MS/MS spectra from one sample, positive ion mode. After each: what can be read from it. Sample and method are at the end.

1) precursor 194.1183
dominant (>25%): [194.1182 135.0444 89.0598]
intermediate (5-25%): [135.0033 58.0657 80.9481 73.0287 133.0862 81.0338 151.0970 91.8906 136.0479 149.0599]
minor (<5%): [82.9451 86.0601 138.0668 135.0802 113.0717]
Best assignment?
Tentative composition C11H16NO2+. Estimated probability 0.65. RT = 0.4 min.
Fragment ions: 58.0657 C3H8N+ loss of C8H8O2; 73.0287 C3H5O2+ loss of C8H11N; 81.0338 C5H5O+ loss of C6H11NO; 86.0601 C4H8NO+ loss of C7H8O; 135.0444 C8H7O2+ loss of C3H9N; 135.0802 C9H11O+ loss of C2H5NO; 149.0599 C9H9O2+ loss of C2H7N; 194.1182 C11H16NO2+ (precursor)

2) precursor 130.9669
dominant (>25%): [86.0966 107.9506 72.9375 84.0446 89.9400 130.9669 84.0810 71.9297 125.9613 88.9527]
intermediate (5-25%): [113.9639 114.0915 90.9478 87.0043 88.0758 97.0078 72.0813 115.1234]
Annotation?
Probably not a sample metabolite as such: iron adduct ion, FeC2H5NO2+. Estimated probability 0.97. RT = 0.1 min

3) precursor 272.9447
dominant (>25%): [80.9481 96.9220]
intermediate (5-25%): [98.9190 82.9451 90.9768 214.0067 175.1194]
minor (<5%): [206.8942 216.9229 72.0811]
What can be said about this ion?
Reads as inorganic or metal-containing ion. Estimated probability 0.80. RT = 0.2 min

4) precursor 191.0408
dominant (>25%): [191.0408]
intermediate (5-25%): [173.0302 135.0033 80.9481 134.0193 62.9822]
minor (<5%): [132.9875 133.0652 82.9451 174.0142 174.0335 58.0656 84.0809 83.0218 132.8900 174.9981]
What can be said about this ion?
Losses from the precursor: H2O to 173.0302. RT = 0.3 min

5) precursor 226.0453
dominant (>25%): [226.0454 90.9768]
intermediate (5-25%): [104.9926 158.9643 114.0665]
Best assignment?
Reads as inorganic or metal-containing ion. Estimated probability 0.80. RT = 0.4 min

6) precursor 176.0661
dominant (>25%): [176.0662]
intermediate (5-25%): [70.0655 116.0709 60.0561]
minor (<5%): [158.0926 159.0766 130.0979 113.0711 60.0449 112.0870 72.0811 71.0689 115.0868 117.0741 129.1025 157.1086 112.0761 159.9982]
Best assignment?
Tentative composition C5H10N3O4+. Possibly formed in the source. Estimated probability 0.67. RT = 0.4 min.
Fragment ions: 60.0449 C2H6NO+ loss of C3H4N2O3; 70.0655 C4H8N+ loss of CH2N2O4; 72.0811 C4H10N+ loss of CN2O4; 176.0662 C5H10N3O4+ (precursor)

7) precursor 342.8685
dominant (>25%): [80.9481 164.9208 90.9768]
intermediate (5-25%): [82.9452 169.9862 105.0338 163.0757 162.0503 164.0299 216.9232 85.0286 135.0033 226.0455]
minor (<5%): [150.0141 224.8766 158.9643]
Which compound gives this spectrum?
Reads as inorganic or metal-containing ion. Estimated probability 0.80. RT = 0.3 min

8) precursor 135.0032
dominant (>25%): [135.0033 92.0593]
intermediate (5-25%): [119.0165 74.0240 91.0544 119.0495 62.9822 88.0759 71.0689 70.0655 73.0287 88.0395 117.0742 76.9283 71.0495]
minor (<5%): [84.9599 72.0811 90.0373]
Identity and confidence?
No annotation. RT = 0.3 min

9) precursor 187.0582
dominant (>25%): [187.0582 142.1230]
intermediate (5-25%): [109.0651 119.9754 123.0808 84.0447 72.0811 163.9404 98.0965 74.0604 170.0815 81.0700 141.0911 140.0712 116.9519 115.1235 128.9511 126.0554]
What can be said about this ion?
Low-mass fragments fit 84.0447 C4H6NO+. RT = 0.4 min

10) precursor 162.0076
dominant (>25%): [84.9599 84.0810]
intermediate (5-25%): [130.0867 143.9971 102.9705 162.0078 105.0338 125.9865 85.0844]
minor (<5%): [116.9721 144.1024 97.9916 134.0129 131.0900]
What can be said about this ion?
Probably not a sample metabolite as such: calcium adduct ion, CaC3H8NO4+. Estimated probability 0.68. RT = 0.2 min

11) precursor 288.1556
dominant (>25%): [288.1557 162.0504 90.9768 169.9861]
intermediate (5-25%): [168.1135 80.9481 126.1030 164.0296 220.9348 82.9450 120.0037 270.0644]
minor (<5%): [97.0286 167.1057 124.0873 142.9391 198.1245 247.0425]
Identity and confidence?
Losses from the precursor: C6H10O5 to 126.1030. Low-mass fragments fit 168.1135 C8H14N3O+, 126.1030 C6H12N3+, 124.0873 C6H10N3+, 97.0286 C5H5O2+. RT = 0.3 min

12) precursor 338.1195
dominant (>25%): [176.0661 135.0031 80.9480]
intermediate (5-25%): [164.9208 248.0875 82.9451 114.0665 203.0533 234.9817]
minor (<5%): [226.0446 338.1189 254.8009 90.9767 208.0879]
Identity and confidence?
Losses from the precursor: C6H10O5 to 176.0661. Low-mass fragments fit 114.0665 C4H8N3O+. RT = 0.4 min

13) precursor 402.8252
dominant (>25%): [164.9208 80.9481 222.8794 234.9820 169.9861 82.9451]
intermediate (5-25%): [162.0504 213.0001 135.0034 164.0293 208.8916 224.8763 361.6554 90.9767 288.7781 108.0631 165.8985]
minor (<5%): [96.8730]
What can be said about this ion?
Reads as inorganic or metal-containing ion. Estimated probability 0.80. RT = 0.3 min

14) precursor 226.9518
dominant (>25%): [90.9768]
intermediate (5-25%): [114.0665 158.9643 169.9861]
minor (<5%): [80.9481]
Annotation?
Reads as inorganic or metal-containing ion. Estimated probability 0.80. RT = 0.3 min

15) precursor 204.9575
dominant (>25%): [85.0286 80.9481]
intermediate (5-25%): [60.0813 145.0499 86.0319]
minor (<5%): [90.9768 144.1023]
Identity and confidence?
Reads as inorganic or metal-containing ion. A better scan would help confirm this. Estimated probability 0.78. RT = 0.2 min

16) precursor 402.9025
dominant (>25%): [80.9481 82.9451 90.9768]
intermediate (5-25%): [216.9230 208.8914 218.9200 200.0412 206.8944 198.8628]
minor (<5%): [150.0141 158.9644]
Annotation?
Reads as inorganic or metal-containing ion. Estimated probability 0.80. RT = 0.2 min

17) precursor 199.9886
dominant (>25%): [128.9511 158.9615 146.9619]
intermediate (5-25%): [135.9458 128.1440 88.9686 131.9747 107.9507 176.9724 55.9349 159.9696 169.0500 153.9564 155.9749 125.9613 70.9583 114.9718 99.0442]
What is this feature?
Reads as inorganic or metal-containing ion. Estimated probability 0.80. RT = 0.1 min

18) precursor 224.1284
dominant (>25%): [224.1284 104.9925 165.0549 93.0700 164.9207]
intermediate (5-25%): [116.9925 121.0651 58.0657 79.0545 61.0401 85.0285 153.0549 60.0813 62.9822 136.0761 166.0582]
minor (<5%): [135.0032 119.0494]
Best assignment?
Tentative composition C12H18NO3+. RT = 0.3 min

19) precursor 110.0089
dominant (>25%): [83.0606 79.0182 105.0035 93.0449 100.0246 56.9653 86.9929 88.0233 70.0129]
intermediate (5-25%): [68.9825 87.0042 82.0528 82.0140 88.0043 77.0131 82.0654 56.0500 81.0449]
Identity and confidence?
Probably not a sample metabolite as such: magnesium adduct ion, MgC3H4NO2+. A better scan would help confirm this. Estimated probability 0.94. RT = 0.3 min

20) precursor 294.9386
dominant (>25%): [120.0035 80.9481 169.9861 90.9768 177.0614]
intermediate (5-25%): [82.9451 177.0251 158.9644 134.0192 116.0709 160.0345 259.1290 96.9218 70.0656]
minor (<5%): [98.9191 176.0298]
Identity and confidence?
Low-mass fragments fit 70.0656 C4H8N+. RT = 0.2 min

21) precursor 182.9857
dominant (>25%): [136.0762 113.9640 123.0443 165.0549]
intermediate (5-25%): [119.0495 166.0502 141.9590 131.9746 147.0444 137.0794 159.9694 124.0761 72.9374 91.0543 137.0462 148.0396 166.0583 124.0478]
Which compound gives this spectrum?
Probably not a sample metabolite as such: iron adduct ion, FeC5H7N2O2+. Estimated probability 0.77. RT = 0.4 min

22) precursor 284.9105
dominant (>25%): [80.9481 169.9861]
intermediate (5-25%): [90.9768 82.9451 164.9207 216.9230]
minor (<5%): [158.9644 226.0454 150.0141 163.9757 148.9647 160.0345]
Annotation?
Reads as inorganic or metal-containing ion. Estimated probability 0.80. RT = 0.3 min

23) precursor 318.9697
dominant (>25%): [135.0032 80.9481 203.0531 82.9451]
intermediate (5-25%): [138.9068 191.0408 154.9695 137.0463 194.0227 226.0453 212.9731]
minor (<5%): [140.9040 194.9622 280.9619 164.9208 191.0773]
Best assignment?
Losses from the precursor: C6H12O6 to 138.9068. RT = 0.3 min

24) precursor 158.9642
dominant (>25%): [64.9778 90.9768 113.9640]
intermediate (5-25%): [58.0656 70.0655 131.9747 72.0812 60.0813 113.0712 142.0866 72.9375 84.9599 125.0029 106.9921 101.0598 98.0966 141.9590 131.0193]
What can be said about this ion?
Reads as inorganic or metal-containing ion. A better scan would help confirm this. Estimated probability 0.78. RT = 0.3 min

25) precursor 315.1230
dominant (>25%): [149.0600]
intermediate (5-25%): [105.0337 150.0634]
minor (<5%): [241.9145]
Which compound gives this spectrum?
Tentative composition C18H19O5+. Another ion of the same compound would help confirm this. Estimated probability 0.55. RT = 0.2 min.
Fragment ions: 105.0337 C7H5O+; 149.0600 C9H9O2+ loss of C9H10O3

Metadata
Sample origin: Homo sapiens
Instrument: Q Exactive
Sample metadata: material: serum
Title: U19 T1000 Serum Untargeted Metabolomics
Accession: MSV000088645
